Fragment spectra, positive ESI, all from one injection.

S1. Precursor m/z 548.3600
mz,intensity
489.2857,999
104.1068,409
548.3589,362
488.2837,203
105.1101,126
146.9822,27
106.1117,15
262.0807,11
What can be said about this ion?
Ion formula probably C26H54NNaO7P+. What was isolated is the M+2 isotope of that ion. Retention time: 9.2 min.

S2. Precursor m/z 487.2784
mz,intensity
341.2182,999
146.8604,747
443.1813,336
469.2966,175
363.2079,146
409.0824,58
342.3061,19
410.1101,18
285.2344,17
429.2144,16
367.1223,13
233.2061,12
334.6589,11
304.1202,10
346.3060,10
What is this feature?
Ion formula probably C23H45NaO7P+. A better scan would help confirm this. Retention time: 9.1 min.

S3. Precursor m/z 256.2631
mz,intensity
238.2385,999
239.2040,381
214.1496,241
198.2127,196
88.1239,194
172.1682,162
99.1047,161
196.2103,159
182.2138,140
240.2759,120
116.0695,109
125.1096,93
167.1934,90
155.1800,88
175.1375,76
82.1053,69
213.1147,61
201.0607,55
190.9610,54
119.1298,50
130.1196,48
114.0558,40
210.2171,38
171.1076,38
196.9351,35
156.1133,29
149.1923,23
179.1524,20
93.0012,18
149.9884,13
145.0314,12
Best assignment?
Ion formula probably C16H34NO+. A better scan would help confirm this. Some main peaks are unassigned, so the spectrum may be mixed. Retention time: 9.3 min.

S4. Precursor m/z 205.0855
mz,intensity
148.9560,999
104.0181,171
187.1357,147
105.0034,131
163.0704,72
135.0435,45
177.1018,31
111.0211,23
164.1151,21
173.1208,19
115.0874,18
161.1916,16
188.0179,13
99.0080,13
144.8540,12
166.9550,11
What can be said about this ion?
Ion formula probably C12H13O3+. A better scan would help confirm this. Some main peaks are unassigned, so the spectrum may be mixed. Retention time: 8.7 min.

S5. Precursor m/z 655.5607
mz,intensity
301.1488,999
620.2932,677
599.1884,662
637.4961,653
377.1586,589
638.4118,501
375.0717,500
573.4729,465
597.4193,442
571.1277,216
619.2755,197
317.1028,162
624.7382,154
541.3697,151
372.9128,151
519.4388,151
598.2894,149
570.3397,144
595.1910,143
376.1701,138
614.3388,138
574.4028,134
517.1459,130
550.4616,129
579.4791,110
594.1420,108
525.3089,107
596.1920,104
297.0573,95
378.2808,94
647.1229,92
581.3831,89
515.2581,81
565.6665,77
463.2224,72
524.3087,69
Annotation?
Ion formula probably C38H75N2O6+. A better scan would help confirm this. Some main peaks are unassigned, so the spectrum may be mixed. Retention time: 8.8 min.

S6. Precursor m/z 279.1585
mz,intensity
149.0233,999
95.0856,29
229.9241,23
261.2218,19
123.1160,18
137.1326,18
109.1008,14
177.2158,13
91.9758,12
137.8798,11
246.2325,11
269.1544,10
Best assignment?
Tentatively Dibutyl phthalate, CCCCOC(=O)c1ccccc1C(=O)OCCCC or a related isomer (C16H22O4, [M+H]+). Likely class: Benzene and substituted derivatives. Retention time: 9.2 min.
Candidates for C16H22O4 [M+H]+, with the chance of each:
- Dibutyl phthalate, CCCCOC(=O)c1ccccc1C(=O)OCCCC 52%
- Diisobutyl phthalate, CC(C)COC(=O)c1ccccc1C(=O)OCC(C)C 7%
- MEHP, CCCCC(CC)COC(=O)c1ccccc1C(=O)O 5%
- other 36%
Peak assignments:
- 149.0233 C8H5O3+

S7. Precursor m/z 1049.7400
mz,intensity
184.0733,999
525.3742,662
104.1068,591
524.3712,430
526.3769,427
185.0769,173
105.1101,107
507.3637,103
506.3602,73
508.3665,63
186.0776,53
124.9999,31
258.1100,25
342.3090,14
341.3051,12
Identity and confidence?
Ion formula probably C52H109N2O14P2+. What was isolated is the M+2 isotope of that ion. Retention time: 9.1 min.

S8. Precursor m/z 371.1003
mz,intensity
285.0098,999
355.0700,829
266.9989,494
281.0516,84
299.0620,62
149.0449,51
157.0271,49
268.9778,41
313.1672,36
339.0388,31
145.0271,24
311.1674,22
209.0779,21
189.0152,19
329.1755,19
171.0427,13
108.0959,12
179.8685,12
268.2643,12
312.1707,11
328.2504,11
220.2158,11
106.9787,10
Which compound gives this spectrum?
Reads as siloxane background ion. A better scan would help confirm this. Retention time: 8.6 min.

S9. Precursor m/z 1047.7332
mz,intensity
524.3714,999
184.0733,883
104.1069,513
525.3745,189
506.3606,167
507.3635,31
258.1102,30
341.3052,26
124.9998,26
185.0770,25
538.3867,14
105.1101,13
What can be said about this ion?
Ion formula C52H109N2O14P2+; adduct and structure open. Likely class: Glycerophospholipids. Retention time: 9.1 min.
Peak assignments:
- 104.1069 C5H14NO+
- 184.0733 C5H15NO4P+

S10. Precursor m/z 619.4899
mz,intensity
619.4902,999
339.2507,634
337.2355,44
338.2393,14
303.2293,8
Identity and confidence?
Ion formula probably C36H68NaO6+. A better scan would help confirm this. Retention time: 8.7 min.
Peak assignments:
- 337.2355 C18H34NaO4+
- 339.2507 C18H36NaO4+
- 619.4902 C36H68NaO6+ precursor

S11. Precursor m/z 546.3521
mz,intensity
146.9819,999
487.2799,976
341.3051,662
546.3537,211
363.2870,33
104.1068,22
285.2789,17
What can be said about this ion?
Probably LPC 18:0, C26H54NO7P, as [M+Na]+. Retention time: 8.7 min.
Peak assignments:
- 146.9819 C2H5NaO4P+
- 341.3051 C21H41O3+
- 487.2799 C23H45NaO7P+ (C3H9N lost)
- 546.3537 C26H54NNaO7P+ precursor

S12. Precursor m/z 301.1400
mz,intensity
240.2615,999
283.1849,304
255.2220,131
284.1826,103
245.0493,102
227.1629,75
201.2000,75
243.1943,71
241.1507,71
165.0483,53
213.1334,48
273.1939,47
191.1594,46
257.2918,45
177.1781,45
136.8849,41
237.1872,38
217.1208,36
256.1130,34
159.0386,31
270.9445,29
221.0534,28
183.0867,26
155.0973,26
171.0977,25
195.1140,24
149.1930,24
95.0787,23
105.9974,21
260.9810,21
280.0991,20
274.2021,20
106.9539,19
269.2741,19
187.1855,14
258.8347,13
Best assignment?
Ion formula C16H22NaO4+; adduct and structure open. Another ion of the same compound would help confirm this. Some main peaks are unassigned, so the spectrum may be mixed. Retention time: 9.3 min.

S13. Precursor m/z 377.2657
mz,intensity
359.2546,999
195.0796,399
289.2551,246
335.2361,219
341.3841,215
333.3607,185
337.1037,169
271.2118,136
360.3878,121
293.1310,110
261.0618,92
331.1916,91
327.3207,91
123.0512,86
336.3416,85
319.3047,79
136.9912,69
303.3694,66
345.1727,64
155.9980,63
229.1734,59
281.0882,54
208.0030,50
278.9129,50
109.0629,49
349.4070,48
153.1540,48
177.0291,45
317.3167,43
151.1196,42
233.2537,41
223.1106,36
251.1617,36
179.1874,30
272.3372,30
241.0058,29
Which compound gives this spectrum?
Ion formula probably C21H38NaO4+. Retention time: 8.6 min.

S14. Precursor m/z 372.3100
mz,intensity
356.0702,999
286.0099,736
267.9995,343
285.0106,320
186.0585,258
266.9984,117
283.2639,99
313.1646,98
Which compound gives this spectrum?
Ion formula probably C21H42NO4+. A better scan would help confirm this. Retention time: 8.6 min.

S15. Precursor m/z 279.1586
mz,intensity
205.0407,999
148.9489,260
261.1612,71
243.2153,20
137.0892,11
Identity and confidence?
Ion formula probably C16H23O4+. Some main peaks are unassigned, so the spectrum may be mixed. Retention time: 8.7 min.

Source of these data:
Instrument: LTQ Velos ETD
Run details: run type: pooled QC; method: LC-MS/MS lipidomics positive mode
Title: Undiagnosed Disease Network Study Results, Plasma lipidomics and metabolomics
